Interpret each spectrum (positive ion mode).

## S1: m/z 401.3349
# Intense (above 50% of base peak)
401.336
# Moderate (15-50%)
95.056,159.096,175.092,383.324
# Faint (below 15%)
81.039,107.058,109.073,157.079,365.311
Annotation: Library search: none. Formula: undetermined. Mass differences fit H2O to 383.324. Retention time: 400 s.

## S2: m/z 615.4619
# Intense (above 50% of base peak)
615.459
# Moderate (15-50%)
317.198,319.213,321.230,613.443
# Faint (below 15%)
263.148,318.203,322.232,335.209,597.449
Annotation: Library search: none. Formula: undetermined. Mass differences fit H2O to 597.449. Retention time: 401 s.

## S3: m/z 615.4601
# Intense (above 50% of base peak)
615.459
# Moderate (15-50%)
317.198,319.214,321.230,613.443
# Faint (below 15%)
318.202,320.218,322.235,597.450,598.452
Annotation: Tentative composition C36H64NaO6+. The call may need more than this one scan. Retention time: 403 s.

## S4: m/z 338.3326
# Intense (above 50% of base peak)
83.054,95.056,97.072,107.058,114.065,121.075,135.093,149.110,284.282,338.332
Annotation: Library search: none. Formula: undetermined. Retention time: 411 s.

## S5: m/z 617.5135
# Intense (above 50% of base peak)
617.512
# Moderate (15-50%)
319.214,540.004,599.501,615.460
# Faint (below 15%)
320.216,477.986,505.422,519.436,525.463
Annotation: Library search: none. Formula: undetermined. Mass differences fit H2O to 599.501. Retention time: 411 s.

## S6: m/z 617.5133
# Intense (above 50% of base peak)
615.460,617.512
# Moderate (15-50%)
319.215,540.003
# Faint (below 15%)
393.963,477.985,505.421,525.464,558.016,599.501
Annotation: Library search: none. Formula: undetermined. Mass differences fit H2O to 599.501. Retention time: 412 s.

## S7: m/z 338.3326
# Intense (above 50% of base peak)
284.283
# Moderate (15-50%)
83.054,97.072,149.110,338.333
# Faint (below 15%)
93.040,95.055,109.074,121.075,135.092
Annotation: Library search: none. Formula: undetermined. Small ions: 135.092 C8H11N2+. Retention time: 412 s.

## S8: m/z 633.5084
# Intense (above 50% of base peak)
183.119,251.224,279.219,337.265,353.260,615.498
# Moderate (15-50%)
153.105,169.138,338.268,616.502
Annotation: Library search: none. Formula: undetermined. Mass differences fit H2O to 615.498. Retention time: 414 s.

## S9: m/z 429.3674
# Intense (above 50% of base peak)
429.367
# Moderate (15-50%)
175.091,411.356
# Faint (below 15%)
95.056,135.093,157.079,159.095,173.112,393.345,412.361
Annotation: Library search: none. Formula: undetermined. Mass differences fit H2O to 411.356, 2 H2O to 393.345. Retention time: 415 s.

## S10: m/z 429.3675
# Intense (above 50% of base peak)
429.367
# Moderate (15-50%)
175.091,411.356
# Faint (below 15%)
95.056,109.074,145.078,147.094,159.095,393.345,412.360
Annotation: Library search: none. Formula: undetermined. Mass differences fit H2O to 411.356, 2 H2O to 393.345. Retention time: 415 s.

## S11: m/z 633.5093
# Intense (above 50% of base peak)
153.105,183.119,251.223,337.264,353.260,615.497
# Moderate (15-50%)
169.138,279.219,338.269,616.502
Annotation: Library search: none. Formula: undetermined. Mass differences fit H2O to 615.497. Retention time: 416 s.

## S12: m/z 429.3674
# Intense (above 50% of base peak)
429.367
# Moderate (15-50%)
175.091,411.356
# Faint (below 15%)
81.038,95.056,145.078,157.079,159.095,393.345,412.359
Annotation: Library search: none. Formula: undetermined. Mass differences fit H2O to 411.356, 2 H2O to 393.345. Retention time: 417 s.

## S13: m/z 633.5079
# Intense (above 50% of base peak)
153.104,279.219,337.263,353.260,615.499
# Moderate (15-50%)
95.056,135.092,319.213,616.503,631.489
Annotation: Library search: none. Formula: undetermined. Retention time: 418 s.

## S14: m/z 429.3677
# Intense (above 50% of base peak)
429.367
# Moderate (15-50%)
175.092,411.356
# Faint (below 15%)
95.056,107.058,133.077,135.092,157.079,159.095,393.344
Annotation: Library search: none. Formula: undetermined. Mass differences fit H2O to 411.356. Retention time: 419 s.

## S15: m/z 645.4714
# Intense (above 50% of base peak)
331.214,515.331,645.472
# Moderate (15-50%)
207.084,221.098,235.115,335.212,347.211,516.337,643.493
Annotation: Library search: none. Formula: undetermined. Retention time: 426 s.

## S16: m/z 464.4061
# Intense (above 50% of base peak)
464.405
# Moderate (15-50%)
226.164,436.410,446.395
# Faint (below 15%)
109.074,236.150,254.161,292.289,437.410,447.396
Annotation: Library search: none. Formula: undetermined. Mass differences fit H2O to 446.395, CO to 436.410. Retention time: 429 s.

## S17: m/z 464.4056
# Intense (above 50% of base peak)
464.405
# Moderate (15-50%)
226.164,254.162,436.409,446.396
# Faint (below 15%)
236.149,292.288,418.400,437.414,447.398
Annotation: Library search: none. Formula: undetermined. Mass differences fit CO to 436.409, CH2O2 to 418.400. Retention time: 430 s.

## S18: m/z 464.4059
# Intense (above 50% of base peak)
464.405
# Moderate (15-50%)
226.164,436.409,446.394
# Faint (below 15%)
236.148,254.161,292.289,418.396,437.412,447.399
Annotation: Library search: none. Formula: undetermined. Mass differences fit H2O to 446.394, CO to 436.409. Retention time: 432 s.

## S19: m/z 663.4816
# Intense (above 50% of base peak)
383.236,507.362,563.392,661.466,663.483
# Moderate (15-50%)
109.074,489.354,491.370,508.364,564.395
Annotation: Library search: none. Formula: undetermined. Retention time: 433 s.

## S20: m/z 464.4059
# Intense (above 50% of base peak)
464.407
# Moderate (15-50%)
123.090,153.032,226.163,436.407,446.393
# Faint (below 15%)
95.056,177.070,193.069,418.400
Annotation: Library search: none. Formula: undetermined. Mass differences fit CH2O2 to 418.400. Retention time: 435 s.

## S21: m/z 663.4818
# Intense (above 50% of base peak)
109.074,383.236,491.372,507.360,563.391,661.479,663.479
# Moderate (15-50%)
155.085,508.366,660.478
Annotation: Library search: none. Formula: undetermined. Retention time: 436 s.

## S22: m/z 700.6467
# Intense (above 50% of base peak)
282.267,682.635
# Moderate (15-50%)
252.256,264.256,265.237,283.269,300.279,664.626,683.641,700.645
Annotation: Tentative composition C42H86NO6+. This scan alone may not settle the call. Retention time: 436 s.

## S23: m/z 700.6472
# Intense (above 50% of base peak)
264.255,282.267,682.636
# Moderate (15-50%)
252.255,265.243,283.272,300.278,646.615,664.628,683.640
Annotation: Tentative composition C42H86NO6+. This scan alone may not settle the call. Much of the strong signal is not assigned to this ion. Retention time: 438 s.

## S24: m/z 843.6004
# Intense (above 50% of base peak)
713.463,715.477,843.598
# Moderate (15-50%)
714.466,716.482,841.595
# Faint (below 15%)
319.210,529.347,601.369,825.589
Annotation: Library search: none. Formula: undetermined. Mass differences fit H2O to 825.589. Retention time: 439 s.

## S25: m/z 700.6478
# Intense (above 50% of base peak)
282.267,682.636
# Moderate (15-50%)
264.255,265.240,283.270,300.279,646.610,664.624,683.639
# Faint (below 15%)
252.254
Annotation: Tentative composition C42H86NO6+. This scan alone may not settle the call. Retention time: 440 s.

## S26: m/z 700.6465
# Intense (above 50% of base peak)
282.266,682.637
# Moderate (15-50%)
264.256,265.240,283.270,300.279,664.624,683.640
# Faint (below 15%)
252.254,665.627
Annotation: Tentative composition C42H86NO6+. This scan alone may not settle the call. Retention time: 441 s.

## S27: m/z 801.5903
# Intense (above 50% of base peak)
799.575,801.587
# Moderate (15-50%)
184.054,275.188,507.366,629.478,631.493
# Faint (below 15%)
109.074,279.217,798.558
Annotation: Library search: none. Formula: undetermined. Retention time: 449 s.

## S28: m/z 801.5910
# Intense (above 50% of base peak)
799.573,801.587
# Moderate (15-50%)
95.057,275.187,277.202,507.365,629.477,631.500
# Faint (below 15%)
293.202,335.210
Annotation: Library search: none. Formula: undetermined. Retention time: 450 s.

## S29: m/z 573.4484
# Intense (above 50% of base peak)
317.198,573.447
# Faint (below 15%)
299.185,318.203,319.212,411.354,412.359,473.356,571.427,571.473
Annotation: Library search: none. Ranked ion formulas (unconfirmed): C31H61N2O7+ (score 0.10, explains 37%). Retention time: 458 s.

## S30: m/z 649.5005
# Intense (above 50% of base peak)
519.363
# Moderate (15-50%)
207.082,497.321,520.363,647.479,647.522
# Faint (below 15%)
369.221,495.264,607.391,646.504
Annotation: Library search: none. Ranked ion formulas (unconfirmed): C34H69N2O9+ (score 0.69, explains 28%). If right, neutral C34H68N2O9, [M+H]+. Retention time: 462 s.

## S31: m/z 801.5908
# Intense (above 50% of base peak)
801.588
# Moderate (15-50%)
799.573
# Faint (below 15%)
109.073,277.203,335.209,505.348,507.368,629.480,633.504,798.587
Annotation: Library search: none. Formula: undetermined. Retention time: 463 s.

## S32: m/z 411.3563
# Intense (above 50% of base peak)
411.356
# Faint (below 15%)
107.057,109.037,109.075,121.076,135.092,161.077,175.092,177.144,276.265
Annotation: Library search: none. Formula: undetermined. Small ions: 121.076 C7H9N2+. Retention time: 471 s.

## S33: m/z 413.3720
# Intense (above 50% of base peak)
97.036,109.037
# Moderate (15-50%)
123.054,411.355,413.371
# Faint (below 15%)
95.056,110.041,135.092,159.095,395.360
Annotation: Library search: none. Formula: undetermined. Mass differences fit H2O to 395.360. Retention time: 479 s.

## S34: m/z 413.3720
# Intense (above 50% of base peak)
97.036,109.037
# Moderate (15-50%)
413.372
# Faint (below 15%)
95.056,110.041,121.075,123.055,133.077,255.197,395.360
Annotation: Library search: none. Formula: undetermined. Mass differences fit H2O to 395.360. Small ions: 123.055 C6H7N2O+. Retention time: 482 s.

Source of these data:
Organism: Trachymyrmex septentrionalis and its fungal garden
MS platform: impact HD
Run details: chamber: top; latitude and longitude as deposited: 39.71 N, 74.56 W; extract: dichloromethane:methanol 2:1; material: fungus garden
Data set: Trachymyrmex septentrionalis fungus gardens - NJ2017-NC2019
